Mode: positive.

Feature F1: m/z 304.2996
58.0656 (7, C3H8N+), 64.9355 (5), 82.9363 (5), 91.0542 (58, C7H7+), 99.1010 (6), 163.9154 (7), 167.8234 (6), 177.8398 (6), 212.2375 (29, C14H30N+ (C7H8 lost)), 240.0011 (6), 240.8738 (10), 250.0646 (6), 304.2998 (100, C21H38N+ (precursor))
What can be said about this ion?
[M]+ of C21H38N; a weak lead is Benzododecinium, CCCCCCCCCCCC[N+](C)(C)Cc1ccccc1 or something close to it. This spectrum alone may not be enough to confirm it. Estimated probability 0.55. tR 10.3 min.
Candidates for C21H38N [M]+, with the chance of each: Benzododecinium, CCCCCCCCCCCC[N+](C)(C)Cc1ccccc1, p=0.55 | not listed, p=0.45

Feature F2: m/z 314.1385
88.0750 (3), 164.1898 (4), 249.8730 (5), 268.0970 (100, C16H14NO3+ (C2H6O lost)), 269.0989 (13), 286.1070 (28, C16H16NO4+ (C2H4 lost)), 314.1368 (8, C18H20NO4+ (precursor))
Best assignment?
[M+H]+ of C18H19NO4; probably Coumarin 314, CCOC(=O)c1cc2cc3c4c(c2oc1=O)CCCN4CCC3 or a near isomer. Estimated probability 0.89. tR 10.8 min.
Candidates for C18H19NO4 [M+H]+, with the chance of each: Coumarin 314, CCOC(=O)c1cc2cc3c4c(c2oc1=O)CCCN4CCC3, p=0.43 | not listed, p=0.57

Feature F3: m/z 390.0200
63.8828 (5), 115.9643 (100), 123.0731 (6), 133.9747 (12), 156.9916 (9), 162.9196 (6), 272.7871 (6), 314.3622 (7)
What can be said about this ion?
Reads as inorganic or metal-containing ion. Estimated probability 0.80. tR 10.8 min.

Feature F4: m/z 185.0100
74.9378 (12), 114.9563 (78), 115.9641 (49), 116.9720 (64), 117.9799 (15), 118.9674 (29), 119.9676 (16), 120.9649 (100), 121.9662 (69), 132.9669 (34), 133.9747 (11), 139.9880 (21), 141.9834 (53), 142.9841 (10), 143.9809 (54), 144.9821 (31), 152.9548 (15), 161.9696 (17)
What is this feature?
Reads as inorganic or metal-containing ion. Estimated probability 0.80. tR 10.5 min.

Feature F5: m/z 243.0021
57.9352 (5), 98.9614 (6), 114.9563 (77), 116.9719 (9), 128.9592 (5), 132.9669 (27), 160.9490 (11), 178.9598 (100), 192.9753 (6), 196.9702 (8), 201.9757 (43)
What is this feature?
Reads as inorganic or metal-containing ion. Estimated probability 0.80. tR 9.7 min.

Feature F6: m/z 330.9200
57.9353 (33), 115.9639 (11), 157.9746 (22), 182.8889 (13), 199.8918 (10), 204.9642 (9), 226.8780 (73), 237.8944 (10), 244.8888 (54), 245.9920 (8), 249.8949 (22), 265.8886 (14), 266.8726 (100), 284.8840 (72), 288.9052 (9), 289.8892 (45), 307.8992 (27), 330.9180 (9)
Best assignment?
Reads as inorganic or metal-containing ion. Estimated probability 0.80. tR 9.8 min.

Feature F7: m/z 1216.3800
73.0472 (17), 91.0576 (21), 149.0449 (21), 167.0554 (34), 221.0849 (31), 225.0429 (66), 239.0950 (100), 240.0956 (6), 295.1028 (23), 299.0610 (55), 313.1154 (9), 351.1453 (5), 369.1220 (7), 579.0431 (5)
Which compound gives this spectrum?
Reads as siloxane background ion. Estimated probability 0.95. tR 10.5 min.

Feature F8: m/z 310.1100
76.8728 (3), 108.1002 (4), 117.9598 (8), 120.9348 (4), 175.9400 (4), 238.0866 (54, C15H12NO2+ (C3H4O2 lost)), 282.0760 (41, C16H12NO4+ (C2H4 lost)), 310.1067 (100, C18H16NO4+ (precursor))
Identity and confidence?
Likely formula C18H15NO4 ([M+H]+, ion C18H16NO4+). Estimated probability 0.82. tR 9.8 min.
Candidates for C18H15NO4 [M+H]+, with the chance of each: ethyl 4-(1,3-dioxo-4H-isoquinolin-2-yl)benzoate, CCOC(=O)c1ccc(N2C(=O)Cc3ccccc3C2=O)cc1, p=0.11 | ethyl 2-(4-hydroxyphenyl)-4-oxoquinoline-1-carboxylate, CCOC(=O)n1c(-c2ccc(O)cc2)cc(=O)c2ccccc21, p=0.07 | not listed, p=0.82

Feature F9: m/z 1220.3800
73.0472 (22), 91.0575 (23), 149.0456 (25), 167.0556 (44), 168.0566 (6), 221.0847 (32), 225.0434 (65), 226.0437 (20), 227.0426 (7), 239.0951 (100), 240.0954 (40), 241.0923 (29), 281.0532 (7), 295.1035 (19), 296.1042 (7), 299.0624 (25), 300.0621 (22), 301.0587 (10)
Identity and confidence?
Reads as siloxane background ion. Estimated probability 0.95. tR 9.7 min.

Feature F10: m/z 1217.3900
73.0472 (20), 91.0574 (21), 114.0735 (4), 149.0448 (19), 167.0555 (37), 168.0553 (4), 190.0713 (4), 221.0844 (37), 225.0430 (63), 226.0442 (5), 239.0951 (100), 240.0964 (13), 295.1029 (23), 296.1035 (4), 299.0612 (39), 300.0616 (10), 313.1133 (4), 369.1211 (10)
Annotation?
Reads as siloxane background ion. Estimated probability 0.95. tR 10.0 min.

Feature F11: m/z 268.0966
53.9506 (3), 73.0287 (29, C3H5O2+ (C13H9NO lost)), 89.0595 (4), 90.9765 (4), 98.9842 (5), 123.1166 (3), 195.1229 (4), 199.1233 (4), 212.1068 (19, C14H14NO+ (C2O2 lost)), 268.0962 (100, C16H14NO3+ (precursor))
What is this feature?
Tentative composition C16H14NO3+. This spectrum alone may not be enough to confirm it. Estimated probability 0.62. tR 9.5 min.

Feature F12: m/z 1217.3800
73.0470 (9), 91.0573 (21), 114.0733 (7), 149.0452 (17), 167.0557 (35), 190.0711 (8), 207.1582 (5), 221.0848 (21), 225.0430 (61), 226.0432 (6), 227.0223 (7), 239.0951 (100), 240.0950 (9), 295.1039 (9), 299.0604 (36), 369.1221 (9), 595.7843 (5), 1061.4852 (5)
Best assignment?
Reads as siloxane background ion. Estimated probability 0.95. tR 9.5 min.

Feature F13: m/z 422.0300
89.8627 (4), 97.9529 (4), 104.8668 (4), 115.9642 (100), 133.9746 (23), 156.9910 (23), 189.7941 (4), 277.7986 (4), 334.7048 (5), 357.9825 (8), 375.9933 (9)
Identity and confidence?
Reads as inorganic or metal-containing ion. Estimated probability 0.80. tR 10.3 min.

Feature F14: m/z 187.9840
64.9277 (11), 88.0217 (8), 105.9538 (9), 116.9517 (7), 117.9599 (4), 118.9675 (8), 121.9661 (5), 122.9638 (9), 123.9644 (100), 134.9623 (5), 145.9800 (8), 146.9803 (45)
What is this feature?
Reads as inorganic or metal-containing ion. Estimated probability 0.80. tR 9.6 min.

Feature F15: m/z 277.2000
53.9950 (6), 57.0704 (13, C4H9+), 59.0497 (100, C3H7O+), 91.0543 (33, C7H7+ (C7H22O5 lost)), 105.0694 (7, C8H9+ (C6H20O5 lost)), 117.0697 (11, C9H9+ (C5H20O5 lost)), 153.1369 (7), 191.0855 (10), 233.1328 (15)
What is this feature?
Likely formula C14H28O5 ([M+H]+, ion C14H29O5+). Estimated probability 0.75. tR 9.7 min.

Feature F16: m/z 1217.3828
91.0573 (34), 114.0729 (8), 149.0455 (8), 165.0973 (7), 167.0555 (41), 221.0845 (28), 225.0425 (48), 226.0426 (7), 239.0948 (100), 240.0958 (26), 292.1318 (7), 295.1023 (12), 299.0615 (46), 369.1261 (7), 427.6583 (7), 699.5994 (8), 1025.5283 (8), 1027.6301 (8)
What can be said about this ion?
Reads as siloxane background ion. Estimated probability 0.95. tR 11.0 min.

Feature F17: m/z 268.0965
73.0287 (34, C3H5O2+ (C13H9NO lost)), 132.9904 (3), 185.9808 (3), 195.1219 (4), 203.9916 (4), 212.1066 (16, C14H14NO+ (C2O2 lost)), 268.0969 (100, C16H14NO3+ (precursor))
Best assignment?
Tentative composition C16H14NO3+. This spectrum alone may not be enough to confirm it. Estimated probability 0.59. tR 10.0 min.

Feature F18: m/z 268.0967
73.0288 (42, C3H5O2+ (C13H9NO lost)), 89.0602 (8), 212.1076 (10, C14H14NO+ (C2O2 lost)), 268.0967 (100, C16H14NO3+ (precursor))
What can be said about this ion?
Likely formula C16H13NO3 ([M+H]+, ion C16H14NO3+). Estimated probability 0.88. tR 11.0 min.
Candidates for C16H13NO3 [M+H]+, with the chance of each: 3-[(9H-fluoren-9-ylideneamino)oxy]propanoic acid, O=C(O)CCON=C1c2ccccc2-c2ccccc21, p=0.38 | not listed, p=0.62

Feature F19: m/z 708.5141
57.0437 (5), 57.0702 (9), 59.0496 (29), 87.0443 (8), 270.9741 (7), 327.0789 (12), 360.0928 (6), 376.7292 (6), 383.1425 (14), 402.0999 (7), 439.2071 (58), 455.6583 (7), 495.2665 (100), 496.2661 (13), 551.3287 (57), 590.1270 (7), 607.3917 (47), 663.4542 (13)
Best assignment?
Losses from the precursor: C2H7N to 663.4542. tR 10.6 min.

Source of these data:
Organism or sample type: Mus musculus
Mass spectrometer: Q Exactive
Strain: C57BL/6N
Extract: methanol-water (4:1)
Method: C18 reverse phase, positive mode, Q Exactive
Material: serum
Dataset: ONR Primary - plasma
